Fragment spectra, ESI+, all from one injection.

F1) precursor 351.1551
84.0449 22 C4H6NO+
99.0445 34 C5H7O2+
111.0443 23 C6H7O2+
136.0760 19
138.0556 25 C7H8NO2+
173.0817 33 C8H13O4+
175.8382 20
184.0758 20
202.0866 20 C12H12NO2+
241.0508 28 C14H9O4+
243.1125 20 C14H15N2O2+
245.1273 22
255.1120 32
257.1293 26 C15H17N2O2+ (loss of C2H6O4)
260.1169 25
261.1223 25
273.0883 20
273.1234 43 C15H17N2O3+ (loss of C2H6O3)
287.0990 25
287.1328 24
289.1552 55 C16H21N2O3+ (loss of CH2O3)
291.1338 19
301.1188 65 C16H17N2O4+ (loss of CH6O2)
305.0669 20
305.1137 33 C15H17N2O5+ (loss of C2H6O)
305.1494 47 C16H21N2O4+ (loss of CH2O2)
307.1651 36 C16H23N2O4+ (loss of CO2)
315.0519 19
315.1342 90 C17H19N2O4+ (loss of 2 H2O)
319.1288 88 C16H19N2O5+ (loss of CH4O)
333.0261 27
333.0641 35
333.1064 91
333.1444 494 C17H21N2O5+ (loss of H2O)
334.1308 26 C17H20NO6+ (loss of NH3)
351.1560 999 C17H23N2O6+ (precursor)
Result: Tentative composition C17H23N2O6+. A better scan would help confirm this. Eluted at 2.6 min.

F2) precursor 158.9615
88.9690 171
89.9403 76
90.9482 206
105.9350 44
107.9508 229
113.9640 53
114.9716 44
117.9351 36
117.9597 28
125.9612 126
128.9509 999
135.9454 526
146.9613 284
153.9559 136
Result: Likely inorganic or metal-containing ion. Eluted at 2.5 min.

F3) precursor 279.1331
85.0292 22 C4H5O2+
97.0291 24 C5H5O2+
98.0609 22 C5H8NO+
109.0655 21 C7H9O+
133.0661 24 C9H9O+
145.0650 27 C10H9O+
147.0925 44 C9H11N2+
149.0239 26 C8H5O3+
158.0610 30 C10H8NO+
174.1160 43 C11H14N2+•
175.0752 23 C11H11O2+
177.0556 44 C10H9O3+
182.0814 24 C9H12NO3+ (loss of C5H7NO)
190.0871 22 C11H12NO2+ (loss of C3H7NO2)
191.0710 30 C11H11O3+ (loss of C3H8N2O)
205.0496 30 C11H9O4+ (loss of C3H10N2)
215.0358 22
215.0700 27 C13H11O3+ (loss of CH8N2O)
218.0819 30 C12H12NO3+ (loss of C2H7NO)
219.0302 29
219.0782 39 C11H11N2O3+ (loss of C3H8O)
219.1137 41 C12H15N2O2+ (loss of C2H4O2)
229.0984 39 C13H13N2O2+ (loss of CH6O2)
229.1350 42
233.0446 33
233.1306 84 C13H17N2O2+ (loss of CH2O2)
235.1452 31 C13H19N2O2+ (loss of CO2)
243.0297 28
247.1078 100 C13H15N2O3+ (loss of CH4O)
247.1439 95
261.0415 48
261.0777 52
261.1242 156 C14H17N2O3+ (loss of H2O)
261.1578 91
262.1088 23 C14H16NO4+ (loss of NH3)
279.1350 999 C14H19N2O4+ (precursor)
Result: Tentative composition C14H19N2O4+. A better scan would help confirm this. Eluted at 2.7 min.

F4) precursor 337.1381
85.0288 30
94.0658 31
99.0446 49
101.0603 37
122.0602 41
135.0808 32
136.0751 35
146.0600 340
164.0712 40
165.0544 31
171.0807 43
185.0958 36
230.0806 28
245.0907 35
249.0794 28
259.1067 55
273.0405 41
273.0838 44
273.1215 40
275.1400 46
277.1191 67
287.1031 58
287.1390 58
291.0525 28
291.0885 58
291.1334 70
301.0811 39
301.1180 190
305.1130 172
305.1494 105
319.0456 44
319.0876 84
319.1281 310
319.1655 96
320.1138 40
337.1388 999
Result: Probably not a sample metabolite as such: calcium adduct ion, CaC10H28NO7Na+. Eluted at 2.7 min.

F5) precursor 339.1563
86.0605 65 C4H8NO+
122.0609 50 C7H8NO+
124.0758 154 C7H10NO+
139.0395 49 C7H7O3+
152.0704 204 C8H10NO2+
154.0871 56 C8H12NO2+
180.0668 56 C9H10NO3+
189.0561 45 C11H9O3+
215.0347 46
215.0713 47 C13H11O3+
219.0656 57 C12H11O4+
231.1142 81 C13H15N2O2+
246.9878 51
247.0597 64 C13H11O5+ (loss of C3H12N2O)
261.0024 133
261.0776 64 C14H13O5+ (loss of C2H10N2O)
261.1238 53 C14H17N2O3+ (loss of C2H6O3)
262.1075 49 C14H16NO4+ (loss of C2H7NO2)
275.0575 49
275.1021 123 C14H15N2O4+ (loss of C2H8O2)
279.1332 49 C14H19N2O4+ (loss of C2H4O2)
289.1195 94 C15H17N2O4+ (loss of CH6O2)
303.0517 59
303.0899 48
303.1329 64
307.0109 54
307.0945 50
307.1289 323 C15H19N2O5+ (loss of CH4O)
321.0285 47
321.0645 68
321.1068 126
321.1461 266 C16H21N2O5+ (loss of H2O)
321.1831 145
322.0930 46
322.1302 63 C16H20NO6+ (loss of NH3)
339.1569 999 C16H23N2O6+ (precursor)
Result: Tentative composition C16H23N2O6+. A better scan would help confirm this. Eluted at 2.6 min.

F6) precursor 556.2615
82.0657 85 C5H8N+
83.0497 999 C5H7O+
84.0452 35
85.0291 34
85.0653 38
86.9449 26
88.0761 62 C4H10NO+
98.0604 56 C5H8NO+
99.0444 38
100.0762 35
110.0604 816 C6H8NO+
111.0447 157 C6H7O2+
114.0918 27
115.8751 27
116.0706 43 C5H10NO2+
124.0759 118 C7H10NO+
126.0551 46 C6H8NO2+
127.0394 85 C6H7O3+
128.0708 114 C6H10NO2+
138.0548 142 C7H8NO2+
142.0866 159 C7H12NO2+
143.0704 61 C7H11O3+
155.0341 89 C7H7O4+
160.0968 613 C7H14NO3+
168.0650 57
174.1126 377 C8H16NO3+
187.0602 62 C8H11O5+
200.0918 45 C9H14NO4+
218.1028 59 C9H16NO5+
272.1490 27
388.8666 28
414.1514 31
Result: C23H42NO14+; most likely C23H41NO14 as [M+H]+. No structure assigned. A better scan would help confirm this. Eluted at 2.4 min.

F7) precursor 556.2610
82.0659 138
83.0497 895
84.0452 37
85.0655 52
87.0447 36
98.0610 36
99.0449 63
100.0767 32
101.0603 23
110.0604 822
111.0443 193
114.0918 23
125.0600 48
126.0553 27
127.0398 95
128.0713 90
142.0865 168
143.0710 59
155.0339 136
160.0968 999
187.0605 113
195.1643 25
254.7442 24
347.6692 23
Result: Tentative formulas, best first: C23H42NO14+ 0.46. By mass alone: 143.0710 C7H11O3+, 128.0713 C6H10NO2+, 127.0398 C6H7O3+, 99.0449 C5H7O2+, 85.0655 C5H9O+, 83.0497 C5H7O+, 82.0659 C5H8N+. Eluted at 2.4 min.

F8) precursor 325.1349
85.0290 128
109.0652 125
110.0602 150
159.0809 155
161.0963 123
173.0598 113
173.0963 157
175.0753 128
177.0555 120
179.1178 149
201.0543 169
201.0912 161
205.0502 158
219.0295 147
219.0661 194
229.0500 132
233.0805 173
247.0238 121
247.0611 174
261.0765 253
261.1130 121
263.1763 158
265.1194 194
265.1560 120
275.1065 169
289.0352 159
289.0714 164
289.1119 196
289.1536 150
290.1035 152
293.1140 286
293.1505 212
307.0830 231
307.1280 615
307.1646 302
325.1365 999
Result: By mass alone: 85.0290 C4H5O2+. Eluted at 2.7 min.

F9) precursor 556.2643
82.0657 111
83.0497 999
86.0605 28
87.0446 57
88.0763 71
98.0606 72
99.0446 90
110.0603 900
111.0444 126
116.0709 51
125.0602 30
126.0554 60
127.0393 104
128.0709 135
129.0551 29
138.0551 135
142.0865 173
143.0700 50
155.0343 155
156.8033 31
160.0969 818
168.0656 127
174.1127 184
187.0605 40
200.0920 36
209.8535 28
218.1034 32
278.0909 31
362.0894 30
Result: Tentative formulas, best first: C27H43NO9P+ 0.08. By mass alone: 116.0709 C5H10NO2+, 99.0446 C5H7O2+, 98.0606 C5H8NO+, 88.0763 C4H10NO+, 87.0446 C4H7O2+, 83.0497 C5H7O+, 82.0657 C5H8N+. Eluted at 2.4 min.

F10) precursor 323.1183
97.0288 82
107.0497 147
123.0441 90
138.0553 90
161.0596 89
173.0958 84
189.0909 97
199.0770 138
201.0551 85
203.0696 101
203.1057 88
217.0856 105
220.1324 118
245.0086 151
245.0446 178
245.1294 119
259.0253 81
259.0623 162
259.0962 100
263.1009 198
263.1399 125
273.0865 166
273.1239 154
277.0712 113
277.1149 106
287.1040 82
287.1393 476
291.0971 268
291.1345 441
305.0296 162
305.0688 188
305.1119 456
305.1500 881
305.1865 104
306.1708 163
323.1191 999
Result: Mass differences fit CH2O2 to 277.1149. By mass alone: 107.0497 C7H7O+. Eluted at 2.8 min.

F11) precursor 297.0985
105.0703 273 C8H9+
135.0808 245 C9H11O+
147.0809 319 C10H11O+
149.0598 296 C9H9O2+
159.0806 241 C11H11O+
163.0755 326 C10H11O2+
173.0603 325 C11H9O2+
173.0963 249 C12H13O+
175.0758 288 C11H11O2+
177.0541 372
187.0758 293 C12H11O2+
189.0917 269 C12H13O2+
191.0345 249 C10H7O4+
191.0705 525 C11H11O3+
191.1072 256 C12H15O2+
201.0546 295 C12H9O3+ (loss of C2H8O4)
205.0496 300 C11H9O4+ (loss of C3H8O3)
205.0860 318 C12H13O3+ (loss of C2H4O4)
215.0703 280 C13H11O3+ (loss of CH6O4)
215.1075 341
219.0297 315 C11H7O5+ (loss of C3H10O2)
219.0633 457
219.1023 271 C13H15O3+ (loss of CH2O4)
233.0448 325 C12H9O5+ (loss of C2H8O2)
233.0799 447
233.1176 292
237.0765 271 C12H13O5+ (loss of C2H4O2)
251.0907 436
251.1454 294
261.0775 296 C14H13O5+ (loss of 2 H2O)
261.1137 297
265.1191 321
279.0872 529 C14H15O6+ (loss of H2O)
279.1364 594
280.1176 305
297.0961 999 C14H17O7+ (precursor)
Result: Tentative composition C14H17O7+. A better scan would help confirm this. Eluted at 2.8 min.

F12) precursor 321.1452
79.0549 32 C6H7+
81.0705 27
83.0497 29
85.0291 33 C4H5O2+
85.0654 26
95.0496 29
99.0445 30
105.0701 30
109.0652 24
111.0445 30
113.0604 23
121.0656 24
125.0601 34 C7H9O2+
135.0809 44 C9H11O+
137.0234 27
163.0756 38 C10H11O2+
229.0983 99 C13H13N2O2+ (loss of C3H8O3)
230.1053 30
243.1136 85 C14H15N2O2+ (loss of C2H6O3)
253.1074 41 C13H17O5+ (loss of C3H4N2)
259.1440 35 C15H19N2O2+ (loss of CH2O3)
261.0870 23
261.1237 38 C14H17N2O3+ (loss of C2H4O2)
271.1074 180 C15H15N2O3+ (loss of CH6O2)
275.1436 23
275.1740 108
277.1179 26
277.1543 36 C15H21N2O3+ (loss of CO2)
285.0398 33
285.1232 37 C16H17N2O3+ (loss of 2 H2O)
289.1183 82 C15H17N2O4+ (loss of CH4O)
293.1861 133
303.0599 27
303.0974 105
303.1335 767 C16H19N2O4+ (loss of H2O)
321.1451 999 C16H21N2O5+ (precursor)
Result: Tentative composition C16H21N2O5+. Eluted at 2.7 min.
Candidates for C16H20N2O5 [M+H]+, with the chance of each: COCCNC(=O)c1onc(-c2ccc(OC)cc2)c1C(C)O (0.18) | something else (0.82)

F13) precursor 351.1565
113.0603 18
215.0705 21
227.1173 24
242.1052 44
255.1127 23
260.1160 63
273.1240 49 C15H17N2O3+ (loss of C2H6O3)
289.1581 19
301.1178 191 C16H17N2O4+ (loss of CH6O2)
315.1333 29
319.1288 818 C16H19N2O5+ (loss of CH4O)
333.1059 51
333.1447 98 C17H21N2O5+ (loss of H2O)
351.1552 999 C17H23N2O6+ (precursor)
Result: C17H23N2O6+; most likely C17H22N2O6 as [M+H]+. No structure assigned. Eluted at 2.4 min.

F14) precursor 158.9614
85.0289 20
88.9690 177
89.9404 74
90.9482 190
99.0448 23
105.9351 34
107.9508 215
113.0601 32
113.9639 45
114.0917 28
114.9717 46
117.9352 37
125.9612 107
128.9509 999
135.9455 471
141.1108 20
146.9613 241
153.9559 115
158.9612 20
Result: Likely inorganic or metal-containing ion. Eluted at 2.4 min.

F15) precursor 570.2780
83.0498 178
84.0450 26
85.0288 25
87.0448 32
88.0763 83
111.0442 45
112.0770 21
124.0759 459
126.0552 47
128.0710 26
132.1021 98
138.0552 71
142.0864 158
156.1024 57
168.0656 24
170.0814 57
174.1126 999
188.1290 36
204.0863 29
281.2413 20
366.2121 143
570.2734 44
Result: Tentative formulas, best first: C24H44NO14+ 0.12. By mass alone: 88.0763 C4H10NO+, 83.0498 C5H7O+. Eluted at 2.6 min.

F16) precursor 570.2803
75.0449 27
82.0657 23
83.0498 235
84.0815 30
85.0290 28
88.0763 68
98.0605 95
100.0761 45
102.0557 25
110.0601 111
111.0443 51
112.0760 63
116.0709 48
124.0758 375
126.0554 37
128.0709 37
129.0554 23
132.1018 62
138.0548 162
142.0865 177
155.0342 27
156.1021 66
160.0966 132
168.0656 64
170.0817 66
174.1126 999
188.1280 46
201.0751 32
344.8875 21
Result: Tentative formulas, best first: C28H45NO9P+ 0.09. By mass alone: 88.0763 C4H10NO+, 83.0498 C5H7O+. Eluted at 2.7 min.

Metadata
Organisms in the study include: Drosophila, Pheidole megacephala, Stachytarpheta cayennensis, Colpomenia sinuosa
Mass spectrometer: Q Exactive
Sample: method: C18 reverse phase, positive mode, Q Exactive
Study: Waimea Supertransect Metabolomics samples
